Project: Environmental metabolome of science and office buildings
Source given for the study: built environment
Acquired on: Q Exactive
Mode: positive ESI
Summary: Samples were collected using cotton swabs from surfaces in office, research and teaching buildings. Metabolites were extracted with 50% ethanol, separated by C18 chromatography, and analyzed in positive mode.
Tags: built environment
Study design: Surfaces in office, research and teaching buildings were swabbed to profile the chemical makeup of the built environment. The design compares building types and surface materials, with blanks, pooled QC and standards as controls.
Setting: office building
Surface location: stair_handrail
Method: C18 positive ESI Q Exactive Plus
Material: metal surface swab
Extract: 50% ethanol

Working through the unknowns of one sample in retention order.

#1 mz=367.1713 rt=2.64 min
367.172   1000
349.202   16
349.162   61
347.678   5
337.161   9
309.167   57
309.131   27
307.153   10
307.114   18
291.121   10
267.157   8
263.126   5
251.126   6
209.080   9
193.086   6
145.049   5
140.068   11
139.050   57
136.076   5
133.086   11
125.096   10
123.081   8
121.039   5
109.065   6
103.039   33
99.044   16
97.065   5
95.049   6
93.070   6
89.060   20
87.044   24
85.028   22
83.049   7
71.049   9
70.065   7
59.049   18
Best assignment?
Precursor loses H2O to 349.162, CH2O to 337.161. Ranked ion formulas (unconfirmed): C15H23N6O5+, score 0.51. The first would be C15H22N6O5 as [M+H]+. Under C15H23N6O5+: fragment formulas: 349.162 C15H21N6O4+, 337.161 C14H21N6O4+, 309.167 C13H21N6O3+, 309.131 C12H17N6O4+, 307.114 C12H15N6O4+, 267.157 C11H19N6O2+, 209.080 C11H13O4+, 193.086 C11H13O3+, 145.049 C6H9O4+, 139.050 C6H7N2O2+, 136.076 C8H10NO+, 133.086 C6H13O3+, 125.096 C8H13O+, 123.081 C8H11O+, 121.039 C6H5N2O+, 109.065 C7H9O+, 103.039 C4H7O3+, 99.044 C5H7O2+, 97.065 C6H9O+, 95.049 C6H7O+, 93.070 C7H9+, 89.060 C4H9O2+, 87.044 C4H7O2+, 85.028 C4H5O2+, 83.049 C5H7O+, 71.049 C4H7O+, 70.065 C4H8N+, 59.049 C3H7O+. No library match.

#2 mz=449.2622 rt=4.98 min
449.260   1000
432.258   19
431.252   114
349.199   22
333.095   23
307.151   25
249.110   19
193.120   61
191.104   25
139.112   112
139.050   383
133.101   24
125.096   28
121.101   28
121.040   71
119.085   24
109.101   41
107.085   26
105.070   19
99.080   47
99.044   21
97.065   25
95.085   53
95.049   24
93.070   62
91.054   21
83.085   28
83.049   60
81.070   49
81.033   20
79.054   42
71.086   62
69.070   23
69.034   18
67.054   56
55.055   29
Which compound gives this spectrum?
Precursor loses H2O to 431.252. Low-mass fragments fit 139.112 C9H15O+, 139.050 C6H7N2O2+, 133.101 C10H13+, 125.096 C8H13O+, 121.101 C9H13+, 119.085 C9H11+, 109.101 C8H13+, 107.085 C8H11+, 105.070 C8H9+, 99.080 C6H11O+, 99.044 C5H7O2+, 97.065 C6H9O+, 95.085 C7H11+, 95.049 C6H7O+, 93.070 C7H9+, 91.054 C7H7+, 83.085 C6H11+, 83.049 C5H7O+, 81.070 C6H9+, 81.033 C5H5O+, 79.054 C6H7+, 71.086 C5H11+, 69.070 C5H9+, 67.054 C5H7+, 55.055 C4H7+. Ranked ion formulas (unconfirmed): C22H38N2NaO6+, score 0.37. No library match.

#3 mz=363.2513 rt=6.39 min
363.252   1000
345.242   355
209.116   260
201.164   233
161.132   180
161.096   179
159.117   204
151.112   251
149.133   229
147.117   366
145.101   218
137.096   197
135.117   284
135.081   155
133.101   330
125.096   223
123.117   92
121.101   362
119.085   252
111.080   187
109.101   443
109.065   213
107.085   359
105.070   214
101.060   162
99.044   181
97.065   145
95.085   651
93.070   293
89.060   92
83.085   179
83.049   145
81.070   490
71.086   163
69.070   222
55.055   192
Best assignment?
Tentative composition C20H36NaO4+.
Peaks: m/z 55.055 C4H7+; m/z 69.070 C5H9+; m/z 71.086 C5H11+; m/z 81.070 C6H9+; m/z 83.049 C5H7O+; m/z 83.085 C6H11+; m/z 93.070 C7H9+; m/z 95.085 C7H11+; m/z 97.065 C6H9O+; m/z 99.044 C5H7O2+; m/z 101.060 C5H9O2+; m/z 105.070 C8H9+; m/z 107.085 C8H11+; m/z 109.065 C7H9O+; m/z 109.101 C8H13+; m/z 111.080 C7H11O+; m/z 119.085 C9H11+; m/z 121.101 C9H13+; m/z 123.117 C9H15+; m/z 125.096 C8H13O+; m/z 133.101 C10H13+; m/z 135.081 C9H11O+; m/z 135.117 C10H15+; m/z 137.096 C9H13O+; m/z 145.101 C11H13+; m/z 147.117 C11H15+; m/z 149.133 C11H17+; m/z 151.112 C10H15O+; m/z 159.117 C12H15+; m/z 161.096 C11H13O+; m/z 161.132 C12H17+; m/z 209.116 C12H17O3+ loss of C8H19NaO; m/z 363.252 C20H36NaO4+ precursor

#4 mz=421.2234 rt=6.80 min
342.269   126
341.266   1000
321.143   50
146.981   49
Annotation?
[M+Na]+ of C18H38O7S; probably 2-[2-(2-dodecoxyethoxy)ethoxy]ethyl hydrogen sulfate, CCCCCCCCCCCCOCCOCCOCCOS(=O)(=O)O or a near isomer.
Ranked candidates for C18H38O7S [M+Na]+: 2-[2-(2-dodecoxyethoxy)ethoxy]ethyl hydrogen sulfate, CCCCCCCCCCCCOCCOCCOCCOS(=O)(=O)O, p=0.73; something else, p=0.27
Peaks: m/z 341.266 C18H38NaO4+ loss of SO3

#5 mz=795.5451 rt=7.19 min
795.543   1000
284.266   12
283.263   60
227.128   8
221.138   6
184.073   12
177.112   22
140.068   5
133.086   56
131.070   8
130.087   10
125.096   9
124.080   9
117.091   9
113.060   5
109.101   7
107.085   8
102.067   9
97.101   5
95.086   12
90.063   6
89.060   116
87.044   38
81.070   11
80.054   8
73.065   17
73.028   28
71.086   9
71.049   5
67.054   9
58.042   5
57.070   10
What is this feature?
Low-mass fragments fit 133.086 C6H13O3+, 131.070 C6H11O3+, 130.087 C6H12NO2+, 125.096 C8H13O+, 117.091 C6H13O2+, 109.101 C8H13+, 107.085 C8H11+, 95.086 C7H11+, 89.060 C4H9O2+, 87.044 C4H7O2+, 81.070 C6H9+, 73.065 C4H9O+, 73.028 C3H5O2+, 71.086 C5H11+, 67.054 C5H7+, 57.070 C4H9+. No confident formula. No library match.

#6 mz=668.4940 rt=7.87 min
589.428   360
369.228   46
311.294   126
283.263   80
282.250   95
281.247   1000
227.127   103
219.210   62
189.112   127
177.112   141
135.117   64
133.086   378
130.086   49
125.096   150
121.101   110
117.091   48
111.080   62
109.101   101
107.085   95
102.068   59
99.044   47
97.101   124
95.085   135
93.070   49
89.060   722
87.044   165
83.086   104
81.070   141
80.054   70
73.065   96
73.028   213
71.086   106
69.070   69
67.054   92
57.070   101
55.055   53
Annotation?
Ion C34H70NO11+, likely [M+NH4]+ of C34H66O11; structure open.
Ranked candidates for C34H66O11 [M+NH4]+: CCCCCCC=CCCCCCCCC(=O)OCCOCCOCCOCCOCCOCCOCCOCCOCCO (in silico), p=0.20; something else, p=0.80
Peaks: m/z 55.055 C4H7+; m/z 57.070 C4H9+; m/z 67.054 C5H7+; m/z 69.070 C5H9+; m/z 71.086 C5H11+; m/z 73.028 C3H5O2+; m/z 73.065 C4H9O+; m/z 81.070 C6H9+; m/z 83.086 C6H11+; m/z 87.044 C4H7O2+; m/z 89.060 C4H9O2+; m/z 93.070 C7H9+; m/z 95.085 C7H11+; m/z 97.101 C7H13+; m/z 99.044 C5H7O2+; m/z 107.085 C8H11+; m/z 109.101 C8H13+; m/z 111.080 C7H11O+; m/z 117.091 C6H13O2+; m/z 121.101 C9H13+; m/z 125.096 C8H13O+; m/z 133.086 C6H13O3+; m/z 135.117 C10H15+; m/z 177.112 C8H17O4+; m/z 189.112 C9H17O4+; m/z 219.210 C16H27+; m/z 227.127 C12H19O4+; m/z 281.247 C18H33O2+; m/z 283.263 C18H35O2+; m/z 311.294 C20H39O2+

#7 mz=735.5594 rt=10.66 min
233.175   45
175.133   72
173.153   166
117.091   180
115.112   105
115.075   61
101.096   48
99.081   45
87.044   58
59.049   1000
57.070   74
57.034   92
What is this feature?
Ranked ion formulas (unconfirmed): C40H79O11+, score 0.56. The first would be C40H78O11 as [M+H]+. Under C40H79O11+: peaks explained: 233.175 C12H25O4+, 175.133 C9H19O3+, 173.153 C10H21O2+, 117.091 C6H13O2+, 115.112 C7H15O+, 115.075 C6H11O2+, 101.096 C6H13O+, 99.081 C6H11O+, 87.044 C4H7O2+, 59.049 C3H7O+, 57.070 C4H9+, 57.034 C3H5O+. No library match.
